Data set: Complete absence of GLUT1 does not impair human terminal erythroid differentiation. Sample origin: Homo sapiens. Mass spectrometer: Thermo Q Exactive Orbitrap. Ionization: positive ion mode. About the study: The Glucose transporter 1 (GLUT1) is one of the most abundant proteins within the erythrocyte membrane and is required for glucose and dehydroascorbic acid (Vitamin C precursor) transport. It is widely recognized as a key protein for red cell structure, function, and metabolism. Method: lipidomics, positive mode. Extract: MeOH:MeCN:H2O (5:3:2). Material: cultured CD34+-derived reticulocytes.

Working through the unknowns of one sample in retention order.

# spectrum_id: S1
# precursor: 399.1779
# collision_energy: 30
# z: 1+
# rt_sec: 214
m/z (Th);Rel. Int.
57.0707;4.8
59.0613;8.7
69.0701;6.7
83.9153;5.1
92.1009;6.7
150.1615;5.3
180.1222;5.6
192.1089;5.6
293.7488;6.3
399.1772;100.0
Ion formula C21H28NaO6+; adduct and structure open. This ion alone may not settle the call.

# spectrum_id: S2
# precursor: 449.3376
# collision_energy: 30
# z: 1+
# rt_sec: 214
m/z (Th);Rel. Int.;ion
59.0613;100.0;C2H7N2+
64.9053;4.0;
92.1008;7.5;
102.1132;4.2;
131.0332;4.0;
135.0809;5.5;C9H11O+
169.7955;4.8;
209.1176;5.1;C12H17O3+
211.8135;4.6;
341.9836;4.7;
Best ion formula, uncertain: C26H45N2O4+. Confidence 0.51.

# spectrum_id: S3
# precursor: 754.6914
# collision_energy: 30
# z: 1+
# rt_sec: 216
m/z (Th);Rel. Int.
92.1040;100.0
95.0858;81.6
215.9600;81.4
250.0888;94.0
Best ion formula, uncertain: C46H92NO6+. Much of the strong signal is not assigned to this ion.

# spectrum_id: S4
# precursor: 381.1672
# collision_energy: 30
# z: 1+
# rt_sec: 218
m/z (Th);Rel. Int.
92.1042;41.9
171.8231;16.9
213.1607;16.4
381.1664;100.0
Ion formula C21H26NaO5+; adduct and structure open. This ion alone may not settle the call.

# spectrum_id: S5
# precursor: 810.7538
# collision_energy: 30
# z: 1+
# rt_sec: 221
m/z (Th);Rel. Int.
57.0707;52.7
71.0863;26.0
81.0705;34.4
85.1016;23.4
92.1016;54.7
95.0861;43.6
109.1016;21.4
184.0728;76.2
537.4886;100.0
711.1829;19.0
No confident formula. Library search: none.

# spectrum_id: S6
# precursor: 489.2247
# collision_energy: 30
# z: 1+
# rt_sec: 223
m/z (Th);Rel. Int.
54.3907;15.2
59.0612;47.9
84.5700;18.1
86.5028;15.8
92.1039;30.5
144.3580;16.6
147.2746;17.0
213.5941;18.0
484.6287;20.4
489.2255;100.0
Ion formula C28H34NaO6+; adduct and structure open. This ion alone may not settle the call. Much of the strong signal is not assigned to this ion.

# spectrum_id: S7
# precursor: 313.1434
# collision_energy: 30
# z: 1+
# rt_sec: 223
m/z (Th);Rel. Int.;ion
53.9897;9.9;
63.9124;12.6;
83.0863;13.3;C6H11+
91.0547;100.0;C7H7+
92.1004;24.4;
97.1015;15.3;C7H13+
106.0545;13.3;
137.1329;14.6;
149.0231;41.4;C8H5O3+
302.3668;16.0;
[M+H]+ of C19H20O4; probably Benzyl butyl phthalate, CCCCOC(=O)c1ccccc1C(=O)OCc1ccccc1 or a near isomer. Confidence 0.87. The spectrum may be mixed.
Possible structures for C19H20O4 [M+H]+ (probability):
- Benzyl butyl phthalate, CCCCOC(=O)c1ccccc1C(=O)OCc1ccccc1, p=0.87
- other, p=0.13

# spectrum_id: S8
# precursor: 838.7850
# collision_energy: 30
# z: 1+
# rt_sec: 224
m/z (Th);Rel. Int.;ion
71.0861;63.9;C5H11+
83.0859;49.2;C6H11+
85.1017;71.4;C6H13+
92.1008;57.5;
92.1058;83.3;
180.1004;62.5;
500.9580;64.9;
551.5042;100.0;C35H67O4+
565.5136;85.9;
Ion C52H104NO6+, likely [M+NH4]+ of C52H100O6; structure open. Class: Glycerolipids. Confidence 0.86.

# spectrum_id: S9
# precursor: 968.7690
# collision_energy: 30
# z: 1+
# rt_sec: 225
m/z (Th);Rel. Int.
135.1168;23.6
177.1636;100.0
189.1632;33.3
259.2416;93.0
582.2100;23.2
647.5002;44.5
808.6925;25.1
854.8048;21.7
Ion C63H102NO6+, likely [M+NH4]+ of C63H98O6; structure open.

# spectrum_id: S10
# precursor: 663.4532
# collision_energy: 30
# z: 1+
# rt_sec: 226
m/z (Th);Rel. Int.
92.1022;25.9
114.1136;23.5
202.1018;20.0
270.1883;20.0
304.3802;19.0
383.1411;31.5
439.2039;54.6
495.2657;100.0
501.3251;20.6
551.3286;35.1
Ion formula C42H64O4P+; adduct and structure open.

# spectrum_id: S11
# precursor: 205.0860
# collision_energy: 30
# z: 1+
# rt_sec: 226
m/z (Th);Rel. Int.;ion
53.9241;2.9;
57.0708;28.5;C4H9+
59.9216;2.7;
92.1030;12.3;
149.0234;100.0;C8H5O3+
163.9680;7.0;
181.9779;9.5;
183.9048;3.4;
[M+H-H2O]+ of C12H14O4; a weak lead is Monobutyl phthalate, CCCCOC(=O)c1ccccc1C(=O)O or something close to it. Class: Benzene and substituted derivatives. Confidence 0.53. The spectrum may be mixed.
Possible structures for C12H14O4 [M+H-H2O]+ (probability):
- Monobutyl phthalate, CCCCOC(=O)c1ccccc1C(=O)O, p=0.40
- other, p=0.60

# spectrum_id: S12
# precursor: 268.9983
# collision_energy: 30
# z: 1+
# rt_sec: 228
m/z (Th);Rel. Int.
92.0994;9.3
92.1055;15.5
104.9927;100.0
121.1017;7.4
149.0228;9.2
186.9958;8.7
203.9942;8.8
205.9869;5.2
Likely salt cluster ion: C6H9O6Na4+. A better scan would help confirm this. Confidence 0.95. The spectrum may be mixed.

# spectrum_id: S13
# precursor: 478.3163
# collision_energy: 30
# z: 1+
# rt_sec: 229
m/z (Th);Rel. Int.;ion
75.0447;4.7;C3H7O2+
88.1126;31.4;
117.0548;7.3;C5H9O3+
117.0912;4.5;C6H13O2+
135.0804;41.1;C9H11O+
191.1068;2.8;
209.0965;2.4;
209.1171;100.0;C12H17O3+
209.1377;2.3;
251.1636;26.2;
Best ion formula, uncertain: C27H44NO6+. Class: Benzene and substituted derivatives. Confidence 0.81.

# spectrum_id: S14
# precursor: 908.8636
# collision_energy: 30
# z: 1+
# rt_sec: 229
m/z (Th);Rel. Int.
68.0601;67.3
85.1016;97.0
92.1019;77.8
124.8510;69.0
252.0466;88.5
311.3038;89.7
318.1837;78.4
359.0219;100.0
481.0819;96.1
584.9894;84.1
Best ion formula, uncertain: C57H114NO6+.

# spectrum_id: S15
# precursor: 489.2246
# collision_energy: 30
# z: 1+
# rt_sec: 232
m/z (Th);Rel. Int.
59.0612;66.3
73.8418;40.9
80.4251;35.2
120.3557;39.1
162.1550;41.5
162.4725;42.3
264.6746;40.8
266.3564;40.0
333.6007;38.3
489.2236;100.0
Ion formula C28H34NaO6+; adduct and structure open. This ion alone may not settle the call. Much of the strong signal is not assigned to this ion.

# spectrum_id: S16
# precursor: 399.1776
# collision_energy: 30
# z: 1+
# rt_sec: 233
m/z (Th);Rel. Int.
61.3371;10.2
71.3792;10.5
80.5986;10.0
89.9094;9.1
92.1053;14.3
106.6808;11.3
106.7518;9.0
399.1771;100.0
Ion formula C21H28NaO6+; adduct and structure open. This ion alone may not settle the call.

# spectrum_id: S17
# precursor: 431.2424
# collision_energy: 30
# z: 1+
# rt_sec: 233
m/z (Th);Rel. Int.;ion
59.0612;12.7;
91.1134;9.2;
92.1027;21.5;
101.0725;9.0;
135.0805;100.0;C9H11O+
161.0960;29.6;C11H13O+
191.1065;26.2;C12H15O2+
209.1171;63.8;C12H17O3+
271.6998;9.0;
Ion C25H35O6+, likely [M+H]+ of C25H34O6; structure open. Confidence 0.76.

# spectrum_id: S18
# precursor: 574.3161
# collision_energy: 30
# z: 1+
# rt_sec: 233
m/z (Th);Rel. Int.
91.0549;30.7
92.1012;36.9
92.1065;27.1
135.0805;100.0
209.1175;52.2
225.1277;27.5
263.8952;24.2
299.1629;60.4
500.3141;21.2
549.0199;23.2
Best ion formula, uncertain: C35H44NO6+. A better scan would help confirm this.

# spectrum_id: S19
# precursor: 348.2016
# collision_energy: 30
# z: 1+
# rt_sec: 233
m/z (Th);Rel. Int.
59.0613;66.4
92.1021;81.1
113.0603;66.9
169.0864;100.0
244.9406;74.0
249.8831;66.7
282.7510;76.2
Best ion formula, uncertain: C16H30NO7+. A better scan would help confirm this. Much of the strong signal is not assigned to this ion.

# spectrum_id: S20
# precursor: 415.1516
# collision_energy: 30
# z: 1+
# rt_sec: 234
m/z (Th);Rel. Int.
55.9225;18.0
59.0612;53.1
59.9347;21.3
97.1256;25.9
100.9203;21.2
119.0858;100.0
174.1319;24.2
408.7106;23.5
Ion formula C21H28KO6+; adduct and structure open. This ion alone may not settle the call. Much of the strong signal is not assigned to this ion. The spectrum may be mixed.

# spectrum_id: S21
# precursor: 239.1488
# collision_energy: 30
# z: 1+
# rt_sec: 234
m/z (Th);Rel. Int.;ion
89.0602;100.0;C4H9O2+
91.0546;17.5;C7H7+
92.1038;55.0;
102.1280;93.6;
123.0801;20.9;C8H11O+
133.0862;31.9;C6H13O3+
142.8545;14.9;
Tentatively pentaethylene glycol, OCCOCCOCCOCCOCCO (C10H22O6, [M+H]+). Confidence 0.57. The spectrum may be mixed.
Possible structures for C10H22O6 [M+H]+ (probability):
- pentaethylene glycol, OCCOCCOCCOCCOCCO, p=0.57
- other, p=0.43

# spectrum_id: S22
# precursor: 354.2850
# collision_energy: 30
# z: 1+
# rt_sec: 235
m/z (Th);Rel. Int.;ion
54.9115;8.3;
59.0499;12.3;C3H7O+
92.1026;45.3;
103.0756;100.0;C5H11O2+
145.9871;12.0;
Best ion formula, uncertain: C17H40NO6+. A better scan would help confirm this. Confidence 0.79.

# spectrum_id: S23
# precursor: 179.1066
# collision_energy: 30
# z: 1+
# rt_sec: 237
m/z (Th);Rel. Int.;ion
92.1042;27.2;
109.0643;24.1;C7H9O+
121.0645;27.5;C8H9O+
121.1009;44.4;C9H13+
123.0804;24.8;C8H11O+
133.1012;62.7;C10H13+
137.0960;78.0;C9H13O+
161.0961;28.9;C11H13O+
161.1328;25.3;
179.1058;100.0;C11H15O2+ precursor
Ion C11H15O2+, likely [M+H]+ of C11H14O2; structure open. Confidence 0.87. The spectrum may be mixed.
Possible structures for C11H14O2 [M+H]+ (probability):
- 2,6-dimethyl-6-(2-oxopropyl)cyclohexa-2,4-dien-1-one, CC(=O)CC1(C)C=CC=C(C)C1=O, p=0.12
- pyrethrolone, C=CC=CCC1=C(C)C(O)CC1=O, p=0.04
- 5-ethyl-2-methylidenebicyclo[3.2.1]octane-6,8-dione, C=C1CCC2(CC)C(=O)CC1C2=O, p=0.04
- other, p=0.80

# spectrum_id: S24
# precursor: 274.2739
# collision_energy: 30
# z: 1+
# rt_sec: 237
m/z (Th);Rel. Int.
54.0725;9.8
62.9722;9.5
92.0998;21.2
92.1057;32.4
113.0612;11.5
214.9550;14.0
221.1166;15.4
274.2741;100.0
Best ion formula, uncertain: C16H36NO2+.

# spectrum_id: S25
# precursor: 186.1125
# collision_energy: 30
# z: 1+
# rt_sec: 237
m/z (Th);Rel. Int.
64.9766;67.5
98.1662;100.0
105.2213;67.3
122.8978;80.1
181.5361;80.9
Best ion formula, uncertain: C9H16NO3+. A better scan would help confirm this. Much of the strong signal is not assigned to this ion.

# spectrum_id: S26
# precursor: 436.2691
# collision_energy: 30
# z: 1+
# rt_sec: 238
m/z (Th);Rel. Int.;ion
117.0548;7.2;C5H9O3+
135.0804;32.8;C9H11O+
209.1171;100.0;C12H17O3+
251.1646;2.8;
[M+NH4]+ of C24H34O6, probably CC(C)OCC(O)COc1ccc(C(C)(C)c2ccc(OCC(O)CO)cc2)cc1. Confidence 0.78.
Possible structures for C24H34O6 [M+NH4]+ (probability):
- CC(C)OCC(O)COc1ccc(C(C)(C)c2ccc(OCC(O)CO)cc2)cc1, p=0.78
- other, p=0.22

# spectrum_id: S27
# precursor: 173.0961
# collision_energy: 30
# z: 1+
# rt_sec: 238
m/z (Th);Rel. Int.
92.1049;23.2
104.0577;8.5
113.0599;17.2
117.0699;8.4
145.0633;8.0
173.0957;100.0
Best ion formula, uncertain: C12H13O+. A better scan would help confirm this. The spectrum may be mixed.

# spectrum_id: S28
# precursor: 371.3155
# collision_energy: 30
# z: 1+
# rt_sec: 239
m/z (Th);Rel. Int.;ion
57.0708;23.1;C4H9+ (piece *CCCC)
71.0864;15.7;C5H11+
73.0477;26.0;
91.0580;26.5;
101.0602;49.4;C5H9O2+
111.0443;42.8;C6H7O2+
129.0546;100.0;C6H9O3+
147.0653;46.4;C6H11O4+
268.2610;17.6;
285.0085;19.9;
[M+H]+ of C22H42O4, probably Di(2-ethylhexyl) adipate, CCCCC(CC)COC(=O)CCCCC(=O)OCC(CC)CCCC. Confidence 0.86.
Possible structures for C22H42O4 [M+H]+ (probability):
- Di(2-ethylhexyl) adipate, CCCCC(CC)COC(=O)CCCCC(=O)OCC(CC)CCCC, p=0.86
- other, p=0.14

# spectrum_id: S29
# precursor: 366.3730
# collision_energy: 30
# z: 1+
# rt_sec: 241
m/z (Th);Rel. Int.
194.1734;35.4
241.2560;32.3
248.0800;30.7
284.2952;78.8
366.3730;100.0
Best ion formula, uncertain: C24H48NO+.

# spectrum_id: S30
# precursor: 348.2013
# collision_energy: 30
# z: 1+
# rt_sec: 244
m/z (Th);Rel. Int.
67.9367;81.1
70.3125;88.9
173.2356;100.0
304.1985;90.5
Best ion formula, uncertain: C16H30NO7+. A better scan would help confirm this. Much of the strong signal is not assigned to this ion.

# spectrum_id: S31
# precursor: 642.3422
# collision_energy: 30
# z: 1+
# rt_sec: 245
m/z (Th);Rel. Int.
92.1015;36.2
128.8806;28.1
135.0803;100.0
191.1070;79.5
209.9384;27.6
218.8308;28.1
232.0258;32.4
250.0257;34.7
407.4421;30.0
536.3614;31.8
Ion C39H48NO7+, likely [M+NH4]+ of C39H44O7; structure open.

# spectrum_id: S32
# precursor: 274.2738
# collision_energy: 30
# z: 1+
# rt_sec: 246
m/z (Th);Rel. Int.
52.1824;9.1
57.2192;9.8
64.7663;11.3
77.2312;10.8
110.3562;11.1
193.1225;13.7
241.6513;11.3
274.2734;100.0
Best ion formula, uncertain: C16H36NO2+. A better scan would help confirm this.

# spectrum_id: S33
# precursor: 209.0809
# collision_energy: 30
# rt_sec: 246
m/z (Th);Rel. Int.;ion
107.0495;7.3;C7H7O+
135.0804;100.0;C9H11O+
149.0233;24.6;C8H5O3+
Ion C11H13O4+, likely [M+H]+ of C11H12O4; structure open. Confidence 0.79. The spectrum may be mixed.

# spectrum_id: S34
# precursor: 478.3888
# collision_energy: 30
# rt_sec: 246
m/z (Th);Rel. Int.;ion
75.0448;2.1;
88.1127;29.7;C5H14N+
117.0548;7.8;C5H9O3+
117.0913;5.3;C6H13O2+
135.0805;44.5;C9H11O+
209.0964;2.5;
209.1171;100.0;C12H17O3+
209.1379;2.7;
251.1641;24.0;C15H23O3+
Best ion formula, uncertain: C29H52NO4+. Confidence 0.62. The spectrum may be mixed.
